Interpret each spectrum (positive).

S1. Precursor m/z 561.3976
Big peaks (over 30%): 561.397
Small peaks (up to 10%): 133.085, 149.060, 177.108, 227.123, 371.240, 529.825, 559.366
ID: Ion formula probably C28H58NaO9+. (p = 0.66). Elutes at 7.1 min.
Possible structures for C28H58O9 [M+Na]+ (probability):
Octaethylene glycol monododecyl ether, CCCCCCCCCCCCOCCOCCOCCOCCOCCOCCOCCOCCO: 50%
other: 50%
Assigned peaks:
561.397: C28H58NaO9+ precursor
371.240: C18H36NaO6+
227.123: C10H20NaO4+
149.060: C9H9O2+
133.085: C6H13O3+

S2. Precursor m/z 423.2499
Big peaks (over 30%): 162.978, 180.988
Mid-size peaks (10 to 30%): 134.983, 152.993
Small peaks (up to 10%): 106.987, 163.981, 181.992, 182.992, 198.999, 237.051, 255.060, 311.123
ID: Tentatively dibutyl 2-dibutoxyphosphorylbutanedioate, CCCCOC(=O)CC(C(=O)OCCCC)P(=O)(OCCCC)OCCCC (C20H39O7P, [M+H]+). (p = 0.64). Elutes at 7.5 min.
Possible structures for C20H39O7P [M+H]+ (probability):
dibutyl 2-dibutoxyphosphorylbutanedioate, CCCCOC(=O)CC(C(=O)OCCCC)P(=O)(OCCCC)OCCCC: 64%
other: 36%
Assigned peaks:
237.051: C8H14O6P+
180.988: C4H6O6P+
162.978: C4H4O5P+
152.993: C3H6O5P+
134.983: C3H4O4P+

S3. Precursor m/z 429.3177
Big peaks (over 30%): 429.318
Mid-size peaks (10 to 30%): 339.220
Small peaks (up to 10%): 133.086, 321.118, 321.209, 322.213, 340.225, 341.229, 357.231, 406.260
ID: Ion formula probably C22H46NaO6+. This scan alone may not settle the call. Elutes at 7.2 min.

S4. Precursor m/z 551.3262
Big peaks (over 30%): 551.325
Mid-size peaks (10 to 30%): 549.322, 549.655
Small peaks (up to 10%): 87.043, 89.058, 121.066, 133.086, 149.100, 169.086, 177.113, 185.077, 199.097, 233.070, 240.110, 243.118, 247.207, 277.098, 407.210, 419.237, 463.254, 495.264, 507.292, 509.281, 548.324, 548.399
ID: Mass differences fit C3H6 to 509.281, C4H8 to 495.264. Small ions: 89.058 C4H9O2+, 87.043 C4H7O2+. Elutes at 6.9 min.

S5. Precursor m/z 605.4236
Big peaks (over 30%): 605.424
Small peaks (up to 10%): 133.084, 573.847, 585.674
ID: Ion formula probably C32H61O10+. Another ion of the same compound would help confirm this. Elutes at 7.1 min.

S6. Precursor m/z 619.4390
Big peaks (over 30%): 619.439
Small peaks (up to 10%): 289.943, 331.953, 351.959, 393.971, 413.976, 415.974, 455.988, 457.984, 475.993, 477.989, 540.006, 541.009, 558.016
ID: Ion formula probably C31H64NaO10+. Another ion of the same compound would help confirm this. Elutes at 7.2 min.

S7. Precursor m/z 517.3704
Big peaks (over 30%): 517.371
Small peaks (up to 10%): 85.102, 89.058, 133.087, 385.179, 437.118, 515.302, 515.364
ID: Ion formula probably C26H54NaO8+. This scan alone may not settle the call. Elutes at 7.1 min.

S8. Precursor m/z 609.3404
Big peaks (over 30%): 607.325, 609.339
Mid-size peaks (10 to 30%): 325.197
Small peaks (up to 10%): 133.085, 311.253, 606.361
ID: Ion formula probably C34H50NaO8+. Elutes at 7.5 min.

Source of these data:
Species: Homo sapiens
Mass spectrometer: maXis
Sample: clinical group: pregnant; treatment: before probiotic supplement; method: C18 RP-UHPLC, positive, Bruker maXis Impact; material: vaginal swab
Data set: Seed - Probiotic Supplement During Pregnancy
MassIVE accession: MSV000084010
